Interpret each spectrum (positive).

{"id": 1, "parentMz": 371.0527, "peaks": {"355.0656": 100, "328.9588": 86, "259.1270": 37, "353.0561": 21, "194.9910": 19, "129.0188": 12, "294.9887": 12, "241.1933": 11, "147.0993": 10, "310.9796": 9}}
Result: Reads as metal adduct ion. A better scan would help confirm this. Confidence 0.72. Retention time: 42.0 min.

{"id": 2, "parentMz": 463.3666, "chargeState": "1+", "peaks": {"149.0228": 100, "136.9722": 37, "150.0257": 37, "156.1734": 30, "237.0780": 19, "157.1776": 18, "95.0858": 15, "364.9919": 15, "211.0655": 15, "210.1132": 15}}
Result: By mass alone: 156.1734 C10H22N+, 95.0858 C7H11+. Retention time: 42.3 min.

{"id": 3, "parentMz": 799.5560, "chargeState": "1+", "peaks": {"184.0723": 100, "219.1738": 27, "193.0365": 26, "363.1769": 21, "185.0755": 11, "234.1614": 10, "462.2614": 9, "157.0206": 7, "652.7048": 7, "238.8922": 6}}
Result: Tentative composition C43H80N2O9P+. Another ion of the same compound would help confirm this. Confidence 0.81. Retention time: 42.5 min.
Annotated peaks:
- 462.2614 C22H41NO7P+
- 219.1738 C15H23O+
- 193.0365 C5H10N2O4P+
- 184.0723 C5H15NO4P+

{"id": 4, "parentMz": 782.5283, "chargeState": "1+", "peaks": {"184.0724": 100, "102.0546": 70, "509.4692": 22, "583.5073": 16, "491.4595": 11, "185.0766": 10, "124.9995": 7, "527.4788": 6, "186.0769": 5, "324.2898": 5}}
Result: Tentative composition C43H77NO9P+. Retention time: 42.6 min.
Annotated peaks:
- 583.5073 C39H67O3+ (C4H10NO6P lost)
- 527.4788 C36H63O2+
- 509.4692 C36H61O+
- 324.2898 C20H38NO2+
- 184.0724 C5H15NO4P+
- 124.9995 C2H6O4P+
- 102.0546 C4H8NO2+

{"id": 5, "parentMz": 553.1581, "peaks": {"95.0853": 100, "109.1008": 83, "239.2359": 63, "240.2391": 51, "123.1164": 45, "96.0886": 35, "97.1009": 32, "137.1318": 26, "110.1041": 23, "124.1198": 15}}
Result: By mass alone: 137.1318 C10H17+, 123.1164 C9H15+, 109.1008 C8H13+, 97.1009 C7H13+, 95.0853 C7H11+. Formula candidates: C18H33O19+ (63% of fragment height). Retention time: 42.8 min.

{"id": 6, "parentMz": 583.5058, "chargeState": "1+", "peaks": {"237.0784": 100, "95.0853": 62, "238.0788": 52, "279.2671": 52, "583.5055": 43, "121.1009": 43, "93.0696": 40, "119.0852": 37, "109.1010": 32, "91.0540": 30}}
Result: Tentative composition C39H67O3+. Confidence 0.51. Retention time: 42.9 min.
Annotated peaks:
- 583.5055 precursor
- 279.2671 C19H35O+
- 121.1009 C9H13+
- 119.0852 C9H11+
- 109.1010 C8H13+
- 95.0853 C7H11+
- 93.0696 C7H9+
- 91.0540 C7H7+

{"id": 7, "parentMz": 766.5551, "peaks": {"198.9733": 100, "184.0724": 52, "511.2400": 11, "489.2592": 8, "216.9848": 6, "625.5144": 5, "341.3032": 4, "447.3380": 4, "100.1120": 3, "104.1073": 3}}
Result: Tentative composition C40H81NO10P+. A better scan would help confirm this. Retention time: 43.4 min.

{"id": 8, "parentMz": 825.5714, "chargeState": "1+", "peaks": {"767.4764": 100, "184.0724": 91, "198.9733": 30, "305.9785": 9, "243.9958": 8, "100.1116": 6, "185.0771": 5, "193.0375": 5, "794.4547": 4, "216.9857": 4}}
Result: Composition C45H82N2O9P+; not identified further. Confidence 0.92. Retention time: 43.5 min.
Annotated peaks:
- 198.9733 C2H4N2O7P+
- 193.0375 C5H10N2O4P+
- 184.0724 C5H15NO4P+
- 100.1116 C6H14N+

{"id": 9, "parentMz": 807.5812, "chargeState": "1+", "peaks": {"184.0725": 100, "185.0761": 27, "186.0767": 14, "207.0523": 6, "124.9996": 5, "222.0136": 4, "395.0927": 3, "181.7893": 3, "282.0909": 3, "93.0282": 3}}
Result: Likely the lipid PC 34:2;O2 (C42H80NO10P, [M+NH4]+). Confidence 0.78. Retention time: 43.8 min.
Annotated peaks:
- 207.0523 C6H12N2O4P+
- 184.0725 C5H15NO4P+
- 124.9996 C2H6O4P+

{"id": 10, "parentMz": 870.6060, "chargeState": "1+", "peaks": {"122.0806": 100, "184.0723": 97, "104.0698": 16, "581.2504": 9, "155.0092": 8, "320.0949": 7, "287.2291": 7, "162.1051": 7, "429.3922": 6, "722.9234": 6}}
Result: By mass alone: 122.0806 C4H12NO3+, 104.0698 C4H10NO2+. Retention time: 44.0 min.

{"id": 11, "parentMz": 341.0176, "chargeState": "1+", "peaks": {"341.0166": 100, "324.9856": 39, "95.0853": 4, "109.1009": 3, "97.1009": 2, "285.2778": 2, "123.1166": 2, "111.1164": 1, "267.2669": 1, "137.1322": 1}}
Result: By mass alone: 109.1009 C8H13+, 97.1009 C7H13+, 95.0853 C7H11+. Formula candidates: C10H15O9P2+ (71% of fragment height). Retention time: 44.3 min.

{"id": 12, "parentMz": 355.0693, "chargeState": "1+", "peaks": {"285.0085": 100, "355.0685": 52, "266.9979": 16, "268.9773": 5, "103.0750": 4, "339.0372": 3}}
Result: Reads as siloxane background ion. Confidence 0.95. Retention time: 44.3 min.

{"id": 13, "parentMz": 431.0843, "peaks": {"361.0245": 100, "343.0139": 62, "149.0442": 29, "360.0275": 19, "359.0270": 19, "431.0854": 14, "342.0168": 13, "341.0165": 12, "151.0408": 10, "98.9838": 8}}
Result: Reads as metal adduct ion. Confidence 0.54. Retention time: 44.5 min.

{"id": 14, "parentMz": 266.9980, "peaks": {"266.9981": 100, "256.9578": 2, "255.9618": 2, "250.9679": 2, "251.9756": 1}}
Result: Reads as inorganic or metal-containing ion. Confidence 0.80. Retention time: 44.5 min.

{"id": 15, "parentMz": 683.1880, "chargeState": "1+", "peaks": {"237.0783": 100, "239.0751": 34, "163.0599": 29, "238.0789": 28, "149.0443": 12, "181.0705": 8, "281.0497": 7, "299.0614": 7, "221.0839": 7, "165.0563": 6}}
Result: Formula candidates: C29H35N2O17+ (94% of fragment height). Retention time: 44.5 min.

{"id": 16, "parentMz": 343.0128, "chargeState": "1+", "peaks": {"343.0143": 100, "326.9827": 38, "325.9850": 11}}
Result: Formula candidates: C9H12N4NaO5S2+ (77% of fragment height). Retention time: 44.6 min.

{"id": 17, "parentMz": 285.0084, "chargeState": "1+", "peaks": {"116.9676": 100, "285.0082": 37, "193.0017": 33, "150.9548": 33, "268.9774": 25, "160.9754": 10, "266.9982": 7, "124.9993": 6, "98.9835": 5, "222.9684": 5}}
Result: Reads as inorganic or metal-containing ion. Confidence 0.80. Retention time: 44.6 min.

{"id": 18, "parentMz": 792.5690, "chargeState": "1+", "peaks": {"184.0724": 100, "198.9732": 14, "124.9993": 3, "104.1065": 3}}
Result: C42H83NO10P+; most likely C42H82NO10P as [M+H]+. No structure assigned. Class: Glycerophospholipids. Confidence 0.80. Retention time: 45.1 min.
Annotated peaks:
- 184.0724 C5H15NO4P+

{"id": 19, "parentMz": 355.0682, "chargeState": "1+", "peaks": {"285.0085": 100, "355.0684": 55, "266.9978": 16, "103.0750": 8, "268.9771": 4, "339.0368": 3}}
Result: Reads as siloxane background ion. Confidence 0.95. Retention time: 45.3 min.

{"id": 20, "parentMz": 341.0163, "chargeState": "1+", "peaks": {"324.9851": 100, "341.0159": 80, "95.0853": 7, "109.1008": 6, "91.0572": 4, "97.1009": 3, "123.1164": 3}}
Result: By mass alone: 109.1008 C8H13+, 95.0853 C7H11+. Retention time: 45.3 min.

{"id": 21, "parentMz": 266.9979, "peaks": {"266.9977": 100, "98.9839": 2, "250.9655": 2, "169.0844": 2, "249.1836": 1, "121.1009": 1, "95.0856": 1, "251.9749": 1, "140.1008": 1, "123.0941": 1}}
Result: Not annotated. Retention time: 45.7 min.

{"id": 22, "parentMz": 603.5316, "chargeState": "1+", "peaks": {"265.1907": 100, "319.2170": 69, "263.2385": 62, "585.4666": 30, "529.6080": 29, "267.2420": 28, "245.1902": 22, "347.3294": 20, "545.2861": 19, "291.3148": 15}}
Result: Tentative composition C39H71O4+. Retention time: 45.9 min.

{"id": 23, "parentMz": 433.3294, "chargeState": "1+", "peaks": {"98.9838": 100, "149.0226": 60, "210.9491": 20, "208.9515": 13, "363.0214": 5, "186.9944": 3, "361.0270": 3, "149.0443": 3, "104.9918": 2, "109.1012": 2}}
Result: Tentative composition C27H45O4+. Some main peaks are unassigned, so the spectrum may be mixed. Retention time: 45.9 min.

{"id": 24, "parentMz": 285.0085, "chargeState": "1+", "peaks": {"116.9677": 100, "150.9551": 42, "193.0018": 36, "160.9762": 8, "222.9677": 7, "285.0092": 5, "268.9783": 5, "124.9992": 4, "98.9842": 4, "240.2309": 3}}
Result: Reads as inorganic or metal-containing ion. Confidence 0.80. Retention time: 45.9 min.

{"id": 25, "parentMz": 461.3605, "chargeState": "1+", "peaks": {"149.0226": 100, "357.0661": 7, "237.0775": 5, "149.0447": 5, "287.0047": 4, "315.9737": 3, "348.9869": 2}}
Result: Tentative composition C29H49O4+. Confidence 0.61. Retention time: 46.0 min.
Possible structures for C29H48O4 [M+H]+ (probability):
- 0.22 1-O-decyl 2-O-undecyl benzene-1,2-dicarboxylate, CCCCCCCCCCCOC(=O)c1ccccc1C(=O)OCCCCCCCCCC
- 0.07 1-O-decyl 2-O-(9-methyldecyl) benzene-1,2-dicarboxylate, CCCCCCCCCCOC(=O)c1ccccc1C(=O)OCCCCCCCCC(C)C
- 0.05 2-O-(8-methylnonyl) 1-O-undecyl benzene-1,2-dicarboxylate, CCCCCCCCCCCOC(=O)c1ccccc1C(=O)OCCCCCCCC(C)C
- 0.66 not listed
Annotated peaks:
- 149.0226 C8H5O3+

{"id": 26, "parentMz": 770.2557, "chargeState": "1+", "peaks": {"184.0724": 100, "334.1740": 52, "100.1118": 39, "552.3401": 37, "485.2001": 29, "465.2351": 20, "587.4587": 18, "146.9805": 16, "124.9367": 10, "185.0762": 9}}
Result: By mass alone: 100.1118 C6H14N+. Retention time: 46.0 min.

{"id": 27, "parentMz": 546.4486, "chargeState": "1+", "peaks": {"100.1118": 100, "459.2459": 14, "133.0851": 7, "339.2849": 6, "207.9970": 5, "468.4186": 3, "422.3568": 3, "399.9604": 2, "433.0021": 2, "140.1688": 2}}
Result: Tentative composition C34H60NO4+. A better scan would help confirm this. Confidence 0.77. Retention time: 46.1 min.
Annotated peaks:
- 100.1118 C6H14N+

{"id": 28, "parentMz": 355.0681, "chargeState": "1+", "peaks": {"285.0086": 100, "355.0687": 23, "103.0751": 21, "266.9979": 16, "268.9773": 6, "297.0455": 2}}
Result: Reads as siloxane background ion. Confidence 0.95. Retention time: 46.4 min.

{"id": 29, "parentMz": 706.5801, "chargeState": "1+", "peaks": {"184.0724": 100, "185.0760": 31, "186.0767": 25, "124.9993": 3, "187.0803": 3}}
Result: Formula candidates: C38H81N3O6P+ (93% of fragment height). Retention time: 47.0 min.

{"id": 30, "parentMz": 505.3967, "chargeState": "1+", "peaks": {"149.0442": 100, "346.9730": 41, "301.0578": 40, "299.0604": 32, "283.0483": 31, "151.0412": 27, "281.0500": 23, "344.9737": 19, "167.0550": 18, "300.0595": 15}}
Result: Unknown. Retention time: 47.0 min.

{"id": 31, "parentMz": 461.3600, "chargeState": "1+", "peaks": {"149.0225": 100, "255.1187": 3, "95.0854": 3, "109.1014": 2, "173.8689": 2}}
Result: C29H49O4+; most likely C29H48O4 as [M+H]+. No structure assigned. Confidence 0.90. Retention time: 47.1 min.
Possible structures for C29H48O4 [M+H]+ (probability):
- 0.16 1-O-decyl 2-O-undecyl benzene-1,2-dicarboxylate, CCCCCCCCCCCOC(=O)c1ccccc1C(=O)OCCCCCCCCCC
- 0.10 2-henicosoxycarbonylbenzoic acid, CCCCCCCCCCCCCCCCCCCCCOC(=O)c1ccccc1C(=O)O
- 0.03 2-O-heptan-2-yl 1-O-tetradecyl benzene-1,2-dicarboxylate, CCCCCCCCCCCCCCOC(=O)c1ccccc1C(=O)OC(C)CCCCC
- 0.71 not listed
Annotated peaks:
- 149.0225 C8H5O3+

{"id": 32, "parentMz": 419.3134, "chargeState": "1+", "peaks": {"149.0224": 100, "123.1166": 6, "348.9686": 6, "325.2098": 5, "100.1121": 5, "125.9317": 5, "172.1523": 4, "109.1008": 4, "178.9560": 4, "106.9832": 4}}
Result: C26H43O4+; most likely C26H42O4 as [M+H]+. No structure assigned. Confidence 0.70. Retention time: 47.8 min.
Possible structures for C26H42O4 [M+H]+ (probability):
- 0.18 Diisononyl phthalate, CC(C)CCCCCCOC(=O)c1ccccc1C(=O)OCCCCCCC(C)C
- 0.05 Octyl decyl phthalate, CCCCCCCCCCOC(=O)c1ccccc1C(=O)OCCCCCCCC
- 0.05 2-O-(5-methylhexyl) 1-O-undecyl benzene-1,2-dicarboxylate, CCCCCCCCCCCOC(=O)c1ccccc1C(=O)OCCCCC(C)C
- 0.04 1-O-dodecyl 2-O-(4-methylpentyl) benzene-1,2-dicarboxylate, CCCCCCCCCCCCOC(=O)c1ccccc1C(=O)OCCCC(C)C
- 0.03 2-O-butan-2-yl 1-O-tetradecyl benzene-1,2-dicarboxylate, CCCCCCCCCCCCCCOC(=O)c1ccccc1C(=O)OC(C)CC
- 0.65 not listed
Annotated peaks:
- 149.0224 C8H5O3+
- 123.1166 C9H15+
- 109.1008 C8H13+

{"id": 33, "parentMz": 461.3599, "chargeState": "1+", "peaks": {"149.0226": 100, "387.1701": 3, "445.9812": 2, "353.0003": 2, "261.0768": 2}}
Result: Tentative composition C29H49O4+. Confidence 0.72. Retention time: 48.2 min.
Possible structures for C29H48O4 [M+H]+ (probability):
- 0.17 1-O-decyl 2-O-undecyl benzene-1,2-dicarboxylate, CCCCCCCCCCCOC(=O)c1ccccc1C(=O)OCCCCCCCCCC
- 0.07 1-O-decyl 2-O-(9-methyldecyl) benzene-1,2-dicarboxylate, CCCCCCCCCCOC(=O)c1ccccc1C(=O)OCCCCCCCCC(C)C
- 0.05 1-O-hexadecyl 2-O-(3-methylbutyl) benzene-1,2-dicarboxylate, CCCCCCCCCCCCCCCCOC(=O)c1ccccc1C(=O)OCCC(C)C
- 0.04 CCCCCCCCCCCCCCOC(=O)c1ccccc1C(=O)OC(C)CCC(C)C
- 0.04 2-O-(8-methylnonyl) 1-O-undecyl benzene-1,2-dicarboxylate, CCCCCCCCCCCOC(=O)c1ccccc1C(=O)OCCCCCCCC(C)C
- 0.63 not listed
Annotated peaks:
- 149.0226 C8H5O3+

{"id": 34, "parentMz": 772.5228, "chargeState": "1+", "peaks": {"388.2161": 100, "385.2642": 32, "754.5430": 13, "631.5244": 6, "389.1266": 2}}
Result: Composition C45H75NO7P+; not identified further. Class: Glycerophospholipids. A better scan would help confirm this. Confidence 0.96. Retention time: 48.3 min.

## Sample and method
Source: Mus musculus
MS platform: LTQ Orbitrap Velos Pro
Run details: time: 2 days; material: lung; method: lipidomics LC-MS/MS positive mode, LTQ Orbitrap Velos Pro
Dataset: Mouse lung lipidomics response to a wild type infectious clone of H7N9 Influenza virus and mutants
